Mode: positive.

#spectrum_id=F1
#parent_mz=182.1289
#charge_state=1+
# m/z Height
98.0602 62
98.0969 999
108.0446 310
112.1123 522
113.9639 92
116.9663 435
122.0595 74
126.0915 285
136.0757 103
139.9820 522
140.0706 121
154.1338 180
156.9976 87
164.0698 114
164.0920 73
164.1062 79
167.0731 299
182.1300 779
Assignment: Ion C9H16N3O+, likely [M+H]+ of C9H15N3O; structure open. Confidence 0.81. Retention 129 s.
Possible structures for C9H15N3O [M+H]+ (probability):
2-amino-1-methyl-1,3-diazaspiro[4.5]dec-2-en-4-one, CN1C(N)=NC(=O)C12CCCCC2 0.21
CN1C(=O)C2(CCCCC2)N=C1N (in silico) 0.08
2-methylimino-1,3-diazaspiro[4.5]decan-4-one, CN=C1NC(=O)C2(CCCCC2)N1 0.08
something else 0.63
Annotated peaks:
m/z 98.0602 C5H8NO+ (C4H8N2 lost)
m/z 98.0969 C6H12N+ (C3H4N2O lost)
m/z 108.0446 C6H6NO+ (C3H10N2 lost)
m/z 112.1123 C7H14N+ (C2H2N2O lost)
m/z 122.0595 C7H8NO+ (C2H8N2 lost)
m/z 126.0915 C7H12NO+ (C2H4N2 lost)
m/z 136.0757 C8H10NO+ (CH6N2 lost)
m/z 154.1338 C8H16N3+ (CO lost)
m/z 182.1300 precursor

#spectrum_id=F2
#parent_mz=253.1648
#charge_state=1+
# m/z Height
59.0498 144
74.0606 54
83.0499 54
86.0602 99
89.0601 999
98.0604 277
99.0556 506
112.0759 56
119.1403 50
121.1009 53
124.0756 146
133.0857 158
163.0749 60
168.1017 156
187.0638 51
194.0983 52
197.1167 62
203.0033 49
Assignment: Ion C11H25O6+, likely [M+H]+ of C11H24O6; structure open. Confidence 0.89. Retention 136 s.
Possible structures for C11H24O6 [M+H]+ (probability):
2,5,8,11,14-Pentaoxahexadecan-16-ol, COCCOCCOCCOCCOCCO 0.06
OCCCOCCOCCOCCOCCO (in silico) 0.04
something else 0.90
Annotated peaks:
m/z 59.0498 C3H7O+ (C8H18O5 lost)
m/z 83.0499 C5H7O+ (C6H18O5 lost)
m/z 89.0601 C4H9O2+ (C7H16O4 lost)
m/z 121.1009 C9H13+ (C2H12O6 lost)
m/z 133.0857 C6H13O3+ (C5H12O3 lost)

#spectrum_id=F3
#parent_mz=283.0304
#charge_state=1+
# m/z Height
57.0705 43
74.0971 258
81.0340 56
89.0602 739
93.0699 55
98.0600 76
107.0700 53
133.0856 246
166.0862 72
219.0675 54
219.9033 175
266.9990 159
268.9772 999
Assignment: Reads as inorganic or metal-containing ion. This scan alone may not settle the call. Confidence 0.78. Retention 133 s.

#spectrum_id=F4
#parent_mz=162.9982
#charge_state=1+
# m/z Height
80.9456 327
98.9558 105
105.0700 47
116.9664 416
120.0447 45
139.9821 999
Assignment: Reads as inorganic or metal-containing ion. Confidence 0.80. Retention 133 s.

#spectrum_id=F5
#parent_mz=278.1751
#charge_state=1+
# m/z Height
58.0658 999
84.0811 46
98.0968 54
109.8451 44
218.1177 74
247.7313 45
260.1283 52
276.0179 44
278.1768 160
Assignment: Ion C16H24NO3+, likely [M+H]+ of C16H23NO3; structure open. Confidence 0.80. Retention 118 s.
Possible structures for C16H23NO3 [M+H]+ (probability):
CN(C)CC1CCCCC1(O)c1cccc(C(=O)O)c1 0.21
COc1cccc(C2(O)CC(=O)CCC2CN(C)C)c1 0.11
something else 0.68
Annotated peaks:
m/z 58.0658 C3H8N+
m/z 84.0811 C5H10N+ (C11H14O3 lost)
m/z 98.0968 C6H12N+ (C10H12O3 lost)
m/z 218.1177 C13H16NO2+ (C3H8O lost)
m/z 278.1768 precursor

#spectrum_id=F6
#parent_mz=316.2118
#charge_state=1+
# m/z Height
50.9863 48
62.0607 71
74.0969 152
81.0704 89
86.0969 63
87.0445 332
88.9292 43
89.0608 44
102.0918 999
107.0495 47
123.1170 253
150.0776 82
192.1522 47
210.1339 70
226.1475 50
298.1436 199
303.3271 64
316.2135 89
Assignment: Ion C16H30NO5+, likely [M+H]+ of C16H29NO5; structure open. Confidence 0.80. Retention 119 s.
Possible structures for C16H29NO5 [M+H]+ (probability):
COC(=O)CCC(=O)OCCN1C(C)(C)CC(O)CC1(C)C 0.40
something else 0.60
Annotated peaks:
m/z 62.0607 C2H8NO+
m/z 74.0969 C4H12N+
m/z 81.0704 C6H9+
m/z 86.0969 C5H12N+
m/z 87.0445 C4H7O2+
m/z 89.0608 C4H9O2+
m/z 102.0918 C5H12NO+
m/z 107.0495 C7H7O+
m/z 123.1170 C9H15+ (C7H15NO5 lost)
m/z 210.1339 C8H20NO5+ (C8H10 lost)
m/z 316.2135 precursor

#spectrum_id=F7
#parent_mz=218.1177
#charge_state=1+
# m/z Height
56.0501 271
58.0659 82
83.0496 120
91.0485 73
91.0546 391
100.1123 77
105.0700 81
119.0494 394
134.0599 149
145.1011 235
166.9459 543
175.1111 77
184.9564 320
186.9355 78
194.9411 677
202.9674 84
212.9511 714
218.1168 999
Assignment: Best ion formula, uncertain: C13H16NO2+. Retention 127 s.

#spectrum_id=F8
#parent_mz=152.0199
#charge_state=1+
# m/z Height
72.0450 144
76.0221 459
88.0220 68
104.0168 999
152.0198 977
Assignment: Best ion formula, uncertain: C4H10NOS2+. Confidence 0.79. Retention 126 s.
Annotated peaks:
m/z 72.0450 C3H6NO+ (CH4S2 lost)
m/z 76.0221 C2H6NS+ (C2H4OS lost)
m/z 88.0220 C3H6NS+ (CH4OS lost)
m/z 104.0168 C3H6NOS+ (CH4S lost)
m/z 152.0198 precursor

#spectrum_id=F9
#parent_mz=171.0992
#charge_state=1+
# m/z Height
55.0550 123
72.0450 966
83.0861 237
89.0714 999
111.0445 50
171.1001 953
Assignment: Fragments with one fitting formula: 111.0445 C6H7O2+. Retention 140 s.

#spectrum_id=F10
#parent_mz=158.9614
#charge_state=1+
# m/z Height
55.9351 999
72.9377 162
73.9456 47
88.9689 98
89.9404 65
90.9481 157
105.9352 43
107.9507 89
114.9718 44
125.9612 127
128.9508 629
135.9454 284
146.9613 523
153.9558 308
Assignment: Reads as inorganic or metal-containing ion. Confidence 0.80. Retention 137 s.

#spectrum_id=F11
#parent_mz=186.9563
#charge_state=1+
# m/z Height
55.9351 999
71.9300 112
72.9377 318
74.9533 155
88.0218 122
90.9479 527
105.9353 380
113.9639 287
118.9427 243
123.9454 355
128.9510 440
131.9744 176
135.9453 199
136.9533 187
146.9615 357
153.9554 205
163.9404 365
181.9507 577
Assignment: Reads as inorganic or metal-containing ion. Confidence 0.80. Retention 134 s.

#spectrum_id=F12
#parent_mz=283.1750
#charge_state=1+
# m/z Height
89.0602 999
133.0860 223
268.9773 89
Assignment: [M+H]+ of C12H26O7, probably Hexaethylene glycol, OCCOCCOCCOCCOCCOCCO. Likely class: Organooxygen compounds. Confidence 0.82. Retention 128 s.
Possible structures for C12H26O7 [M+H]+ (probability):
Hexaethylene glycol, OCCOCCOCCOCCOCCOCCO 0.82
something else 0.18
Annotated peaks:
m/z 89.0602 C4H9O2+ (piece *CCOCCO)
m/z 133.0860 C6H13O3+ (piece *CCOCCOCCO)

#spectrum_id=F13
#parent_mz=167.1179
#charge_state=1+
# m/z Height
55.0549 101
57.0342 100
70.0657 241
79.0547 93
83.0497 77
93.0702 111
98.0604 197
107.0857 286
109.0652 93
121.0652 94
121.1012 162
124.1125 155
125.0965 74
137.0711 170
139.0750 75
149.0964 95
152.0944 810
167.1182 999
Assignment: Ion C9H15N2O+, likely [M+H]+ of C9H14N2O; structure open. Confidence 0.85. Retention 142 s.
Annotated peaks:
m/z 55.0549 C4H7+ (C5H8N2O lost)
m/z 57.0342 C3H5O+ (C6H10N2 lost)
m/z 70.0657 C4H8N+ (C5H7NO lost)
m/z 79.0547 C6H7+ (C3H8N2O lost)
m/z 83.0497 C5H7O+ (C4H8N2 lost)
m/z 93.0702 C7H9+ (C2H6N2O lost)
m/z 98.0604 C5H8NO+ (C4H7N lost)
m/z 107.0857 C8H11+ (CH4N2O lost)
m/z 109.0652 C7H9O+ (C2H6N2 lost)
m/z 121.0652 C8H9O+ (CH6N2 lost)
m/z 124.1125 C8H14N+ (HNCO lost)
m/z 125.0965 C8H13O+ (CH2N2 lost)
m/z 137.0711 C7H9N2O+ (C2H6 lost)
m/z 152.0944 C8H12N2O+•
m/z 167.1182 precursor

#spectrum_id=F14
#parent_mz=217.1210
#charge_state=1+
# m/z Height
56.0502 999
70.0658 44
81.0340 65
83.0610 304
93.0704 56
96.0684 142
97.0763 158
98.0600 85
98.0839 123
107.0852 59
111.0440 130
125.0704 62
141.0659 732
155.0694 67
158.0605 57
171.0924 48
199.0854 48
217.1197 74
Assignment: Fragments with one fitting formula: 111.0440 C6H7O2+, 107.0852 C8H11+, 97.0763 C5H9N2+, 93.0704 C7H9+, 83.0610 C4H7N2+, 81.0340 C5H5O+. Retention 130 s.

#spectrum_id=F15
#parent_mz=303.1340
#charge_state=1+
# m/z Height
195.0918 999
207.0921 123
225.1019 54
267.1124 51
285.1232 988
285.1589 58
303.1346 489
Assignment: Tentatively Aspergillspin B, OCC(O)C(O)CC(O)c1nccc2c1[nH]c1ccccc12 (C16H18N2O4, [M+H]+). Confidence 0.54. Retention 133 s.
Possible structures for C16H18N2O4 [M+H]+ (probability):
Aspergillspin B, OCC(O)C(O)CC(O)c1nccc2c1[nH]c1ccccc12 0.54
something else 0.46
Annotated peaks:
m/z 195.0918 C13H11N2+ (C3H8O4 lost)
m/z 207.0921 C14H11N2+ (C2H8O4 lost)
m/z 225.1019 C14H13N2O+ (C2H6O3 lost)
m/z 267.1124 C16H15N2O2+ (2 H2O lost)
m/z 285.1232 C16H17N2O3+ (H2O lost)
m/z 303.1346 precursor

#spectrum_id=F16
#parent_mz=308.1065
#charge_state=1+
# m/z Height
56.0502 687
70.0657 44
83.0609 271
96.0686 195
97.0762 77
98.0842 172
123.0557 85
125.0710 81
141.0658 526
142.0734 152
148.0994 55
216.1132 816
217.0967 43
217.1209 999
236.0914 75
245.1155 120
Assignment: Fragments with one fitting formula: 141.0658 C6H9N2O2+, 125.0710 C6H9N2O+, 123.0557 C6H7N2O+, 97.0762 C5H9N2+, 83.0609 C4H7N2+. Retention 125 s.

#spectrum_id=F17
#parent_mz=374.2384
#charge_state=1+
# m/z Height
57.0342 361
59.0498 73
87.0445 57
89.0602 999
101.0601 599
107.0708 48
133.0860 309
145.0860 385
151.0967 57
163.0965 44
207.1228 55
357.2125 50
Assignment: [M+NH4]+ of C15H32O9; a weak lead is 1,3-bis[2-[2-(2-hydroxyethoxy)ethoxy]ethoxy]propan-2-ol, OCCOCCOCCOCC(O)COCCOCCOCCO or something close to it. Confidence 0.51. Retention 135 s.
Possible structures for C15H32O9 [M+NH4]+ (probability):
1,3-bis[2-[2-(2-hydroxyethoxy)ethoxy]ethoxy]propan-2-ol, OCCOCCOCCOCC(O)COCCOCCOCCO 0.32
OCCOCCOCC(COCCOCCO)OCCOCCO 0.07
OCCOCCOCCOCCOCCOCCOCC(O)CO 0.04
something else 0.57
Annotated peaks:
m/z 57.0342 C3H5O+
m/z 59.0498 C3H7O+
m/z 87.0445 C4H7O2+
m/z 89.0602 C4H9O2+
m/z 101.0601 C5H9O2+
m/z 107.0708 C4H11O3+
m/z 133.0860 C6H13O3+
m/z 145.0860 C7H13O3+
m/z 151.0967 C6H15O4+
m/z 163.0965 C7H15O4+
m/z 357.2125 C15H33O9+ (NH3 lost)

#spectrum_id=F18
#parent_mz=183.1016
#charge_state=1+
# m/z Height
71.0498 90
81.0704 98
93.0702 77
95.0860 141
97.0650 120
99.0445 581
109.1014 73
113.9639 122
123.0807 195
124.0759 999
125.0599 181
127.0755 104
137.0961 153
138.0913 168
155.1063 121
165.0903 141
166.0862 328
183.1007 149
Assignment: Ion C10H15O3+, likely [M+H]+ of C10H14O3; structure open. Retention 138 s.

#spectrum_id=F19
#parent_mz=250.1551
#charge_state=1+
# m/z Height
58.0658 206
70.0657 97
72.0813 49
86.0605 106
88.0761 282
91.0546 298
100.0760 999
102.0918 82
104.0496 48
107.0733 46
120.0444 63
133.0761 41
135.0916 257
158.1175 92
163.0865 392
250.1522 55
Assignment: Best ion formula, uncertain: C13H20N3O2+. Confidence 0.65. Retention 132 s.
Annotated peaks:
m/z 58.0658 C3H8N+ (C10H12N2O2 lost)
m/z 70.0657 C4H8N+ (C9H12N2O2 lost)
m/z 72.0813 C4H10N+ (C9H10N2O2 lost)
m/z 86.0605 C4H8NO+ (C9H12N2O lost)
m/z 88.0761 C4H10NO+ (C9H10N2O lost)
m/z 91.0546 C7H7+ (C6H13N3O2 lost)
m/z 100.0760 C5H10NO+ (C8H10N2O lost)
m/z 102.0918 C5H12NO+ (C8H8N2O lost)
m/z 104.0496 C7H6N+ (C6H14N2O2 lost)
m/z 120.0444 C7H6NO+ (C6H14N2O lost)
m/z 133.0761 C8H9N2+ (C5H11NO2 lost)
m/z 135.0916 C8H11N2+ (C5H9NO2 lost)
m/z 158.1175 C8H16NO2+ (C5H4N2 lost)
m/z 163.0865 C9H11N2O+ (C4H9NO lost)

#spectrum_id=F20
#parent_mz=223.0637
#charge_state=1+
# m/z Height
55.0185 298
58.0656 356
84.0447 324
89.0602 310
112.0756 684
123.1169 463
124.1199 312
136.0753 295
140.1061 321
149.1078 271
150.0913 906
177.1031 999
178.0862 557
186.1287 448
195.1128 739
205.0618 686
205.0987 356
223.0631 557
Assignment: Fragments with one fitting formula: 89.0602 C4H9O2+, 84.0447 C4H6NO+, 58.0656 C3H8N+. Retention 141 s.

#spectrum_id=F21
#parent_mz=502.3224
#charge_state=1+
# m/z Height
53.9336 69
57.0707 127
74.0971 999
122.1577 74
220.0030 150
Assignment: Fragments with one fitting formula: 74.0971 C4H12N+. Candidate ion formulas, none certain: C22H48NO11+, score 0.24. Retention 130 s.

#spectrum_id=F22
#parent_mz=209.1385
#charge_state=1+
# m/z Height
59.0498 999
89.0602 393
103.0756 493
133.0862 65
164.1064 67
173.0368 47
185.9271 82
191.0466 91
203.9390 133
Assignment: [M+H]+ of C9H20O5, probably COCCOCCOCCOCCO. Likely class: Organooxygen compounds. Confidence 0.80. Retention 121 s.
Possible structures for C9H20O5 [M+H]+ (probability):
COCCOCCOCCOCCO 0.80
something else 0.20
Annotated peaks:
m/z 59.0498 C3H7O+ (C6H14O4 lost)
m/z 89.0602 C4H9O2+ (C5H12O3 lost)
m/z 103.0756 C5H11O2+ (piece *CCOCCOC)
m/z 133.0862 C6H13O3+ (C3H8O2 lost)

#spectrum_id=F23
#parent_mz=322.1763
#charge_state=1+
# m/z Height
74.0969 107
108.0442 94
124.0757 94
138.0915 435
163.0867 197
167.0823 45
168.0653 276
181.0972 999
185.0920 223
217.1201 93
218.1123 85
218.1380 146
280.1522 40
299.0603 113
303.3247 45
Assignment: Candidate ion formulas, none certain: C16H24N3O4+, score 0.83. The first would be C16H23N3O4 as [M+H]+. If C16H24N3O4+: fragments: 185.0920 C8H13N2O3+, 181.0972 C9H13N2O2+, 168.0653 C8H10NO3+, 167.0823 C8H11N2O2+, 163.0867 C9H11N2O+, 138.0915 C8H12NO+, 124.0757 C7H10NO+, 108.0442 C6H6NO+, 74.0969 C4H12N+. Retention 128 s.

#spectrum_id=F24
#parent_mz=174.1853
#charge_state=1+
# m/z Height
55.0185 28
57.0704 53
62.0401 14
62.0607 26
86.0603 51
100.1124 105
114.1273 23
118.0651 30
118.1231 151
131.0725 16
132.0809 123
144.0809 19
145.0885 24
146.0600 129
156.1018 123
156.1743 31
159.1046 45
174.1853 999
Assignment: Tentatively 2-(dibutylamino)ethanol, CCCCN(CCO)CCCC (C10H23NO, [M+H]+). Retention 139 s.

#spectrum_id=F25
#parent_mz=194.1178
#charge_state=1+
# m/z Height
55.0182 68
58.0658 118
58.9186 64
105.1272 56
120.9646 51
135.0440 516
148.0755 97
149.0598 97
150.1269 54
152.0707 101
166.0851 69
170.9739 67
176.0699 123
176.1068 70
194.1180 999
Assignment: Ion C11H16NO2+, likely [M+H]+ of C11H15NO2; structure open. Confidence 0.87. Retention 125 s.
Annotated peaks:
m/z 55.0182 C3H3O+ (C8H13NO lost)
m/z 58.0658 C3H8N+ (C8H8O2 lost)
m/z 135.0440 C8H7O2+ (C3H9N lost)
m/z 148.0755 C9H10NO+ (C2H6O lost)
m/z 149.0598 C9H9O2+ (C2H7N lost)
m/z 152.0707 C8H10NO2+ (C3H6 lost)
m/z 176.1068 C11H14NO+ (H2O lost)
m/z 194.1180 precursor

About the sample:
Source given for the study: environmental samples
Instrument: Q Exactive HF
Preparation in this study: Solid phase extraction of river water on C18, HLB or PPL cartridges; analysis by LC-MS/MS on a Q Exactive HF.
Extract: HLB solid phase extraction
Material: river water dissolved organic matter
Study: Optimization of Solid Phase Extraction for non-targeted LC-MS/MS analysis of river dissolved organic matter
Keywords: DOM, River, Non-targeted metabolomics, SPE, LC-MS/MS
